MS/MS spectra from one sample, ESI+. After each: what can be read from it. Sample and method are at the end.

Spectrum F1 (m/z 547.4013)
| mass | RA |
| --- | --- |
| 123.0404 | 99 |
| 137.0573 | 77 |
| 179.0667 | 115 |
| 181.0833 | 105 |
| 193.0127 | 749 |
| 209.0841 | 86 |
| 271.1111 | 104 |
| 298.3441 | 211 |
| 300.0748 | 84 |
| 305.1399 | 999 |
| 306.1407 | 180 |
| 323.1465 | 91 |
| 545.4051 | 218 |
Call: The ion is C33H55O6+. A better scan would help confirm this. Elutes at 11.0 min.

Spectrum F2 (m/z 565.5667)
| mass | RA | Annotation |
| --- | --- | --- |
| 281.2956 | 184 | C18H37N2+ |
| 282.2793 | 999 | C18H36NO+ |
| 283.2824 | 163 |  |
| 299.3050 | 231 | C18H39N2O+ |
| 300.3094 | 36 |  |
| 309.3265 | 184 | C20H41N2+ |
| 310.3109 | 996 | C20H40NO+ |
| 311.3144 | 213 |  |
| 327.3372 | 229 | C20H43N2O+ |
| 328.3389 | 43 |  |
| 565.5673 | 65 | C36H73N2O2+ precursor |
Call: [M+H]+ of C36H72N2O2; probably N-[2-(hexadecanoylamino)ethyl]octadecanamide, CCCCCCCCCCCCCCCCCC(=O)NCCNC(=O)CCCCCCCCCCCCCCC or a near isomer. Class: Fatty Acyls. (p = 0.73). Elutes at 10.3 min.
Possible structures for C36H72N2O2 [M+H]+ (probability): N-[2-(hexadecanoylamino)ethyl]octadecanamide, CCCCCCCCCCCCCCCCCC(=O)NCCNC(=O)CCCCCCCCCCCCCCC, p=73% | something else, p=27%

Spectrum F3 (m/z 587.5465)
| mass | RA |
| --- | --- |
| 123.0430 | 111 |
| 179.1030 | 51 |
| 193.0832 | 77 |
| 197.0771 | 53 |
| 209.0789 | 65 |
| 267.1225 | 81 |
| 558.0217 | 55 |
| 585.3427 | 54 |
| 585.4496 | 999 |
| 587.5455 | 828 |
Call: The ion is C36H72N2NaO2+. Another ion of the same compound would help confirm this. Elutes at 11.2 min.

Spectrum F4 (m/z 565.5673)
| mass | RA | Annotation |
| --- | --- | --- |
| 123.0404 | 49 |  |
| 137.0594 | 43 | C8H9O2+ |
| 163.0711 | 80 |  |
| 197.0784 | 47 |  |
| 209.0782 | 46 |  |
| 281.2944 | 90 | C18H37N2+ |
| 282.2801 | 999 | C18H36NO+ |
| 283.2833 | 144 |  |
| 299.3089 | 103 |  |
| 300.3123 | 108 |  |
| 309.3251 | 126 | C20H41N2+ |
| 310.3100 | 796 | C20H40NO+ |
| 311.3143 | 192 |  |
| 327.3364 | 171 | C20H43N2O+ |
| 328.3383 | 96 |  |
| 339.1400 | 45 |  |
| 562.4262 | 56 |  |
| 563.3787 | 134 |  |
Call: [M+H]+ of C36H72N2O2; probably N-[2-(hexadecanoylamino)ethyl]octadecanamide, CCCCCCCCCCCCCCCCCC(=O)NCCNC(=O)CCCCCCCCCCCCCCC or a near isomer. (p = 0.72). Elutes at 10.8 min.
Possible structures for C36H72N2O2 [M+H]+ (probability): N-[2-(hexadecanoylamino)ethyl]octadecanamide, CCCCCCCCCCCCCCCCCC(=O)NCCNC(=O)CCCCCCCCCCCCCCC, p=72% | something else, p=28%

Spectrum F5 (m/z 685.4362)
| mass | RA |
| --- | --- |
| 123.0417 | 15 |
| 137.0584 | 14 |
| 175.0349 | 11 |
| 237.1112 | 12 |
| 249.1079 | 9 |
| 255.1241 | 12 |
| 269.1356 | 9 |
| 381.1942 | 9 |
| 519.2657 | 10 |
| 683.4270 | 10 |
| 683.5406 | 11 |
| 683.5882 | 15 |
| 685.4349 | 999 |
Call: Best ion formula, uncertain: C42H63NaO4P+. A better scan would help confirm this. Elutes at 11.4 min.

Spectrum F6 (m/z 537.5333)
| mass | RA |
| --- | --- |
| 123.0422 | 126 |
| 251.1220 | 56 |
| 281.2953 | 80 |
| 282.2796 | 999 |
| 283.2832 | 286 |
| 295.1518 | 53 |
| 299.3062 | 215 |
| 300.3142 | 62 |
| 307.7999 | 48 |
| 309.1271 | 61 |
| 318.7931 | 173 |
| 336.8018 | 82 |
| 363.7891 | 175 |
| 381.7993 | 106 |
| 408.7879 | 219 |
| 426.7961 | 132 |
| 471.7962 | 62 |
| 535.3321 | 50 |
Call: [M+H]+ of C34H68N2O2; a weak lead is N-[2-(hexadecanoylamino)ethyl]hexadecanamide, CCCCCCCCCCCCCCCC(=O)NCCNC(=O)CCCCCCCCCCCCCCC or something close to it. Elutes at 10.8 min.

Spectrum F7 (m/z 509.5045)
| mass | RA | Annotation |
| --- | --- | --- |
| 123.0430 | 126 |  |
| 181.0818 | 46 |  |
| 225.2320 | 51 | C14H29N2+ |
| 226.2171 | 170 | C14H28NO+ |
| 253.2605 | 103 |  |
| 254.2481 | 919 | C16H32NO+ |
| 255.2523 | 238 |  |
| 271.2738 | 65 | C16H35N2O+ |
| 272.2762 | 64 |  |
| 277.1363 | 50 |  |
| 281.2943 | 164 | C18H37N2+ |
| 282.2799 | 999 | C18H36NO+ |
| 283.2824 | 301 |  |
| 299.3019 | 160 |  |
| 309.3309 | 48 |  |
| 310.3081 | 186 |  |
| 507.2472 | 66 |  |
| 507.3350 | 116 |  |
Call: [M+H]+ of C32H64N2O2; a weak lead is N-[2-(tetradecanoylamino)ethyl]hexadecanamide, CCCCCCCCCCCCCCCC(=O)NCCNC(=O)CCCCCCCCCCCCC or something close to it. A better scan would help confirm this. (p = 0.61). Elutes at 10.9 min.
Possible structures for C32H64N2O2 [M+H]+ (probability): N-[2-(tetradecanoylamino)ethyl]hexadecanamide, CCCCCCCCCCCCCCCC(=O)NCCNC(=O)CCCCCCCCCCCCC, p=61% | something else, p=39%

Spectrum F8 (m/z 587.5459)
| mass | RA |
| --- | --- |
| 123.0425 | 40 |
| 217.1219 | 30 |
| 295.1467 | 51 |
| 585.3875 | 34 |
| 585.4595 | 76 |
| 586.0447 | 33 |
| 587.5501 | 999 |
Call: The ion is C36H72N2NaO2+. Another ion of the same compound would help confirm this. Elutes at 10.3 min.

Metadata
Organism: Acinonyx jubatus
Mass spectrometer: maXis
Time: Pre-transition
Health: healthy
Material: feces
Method: C18 positive ESI maXis
Treatment: diet change to new meat diet
Data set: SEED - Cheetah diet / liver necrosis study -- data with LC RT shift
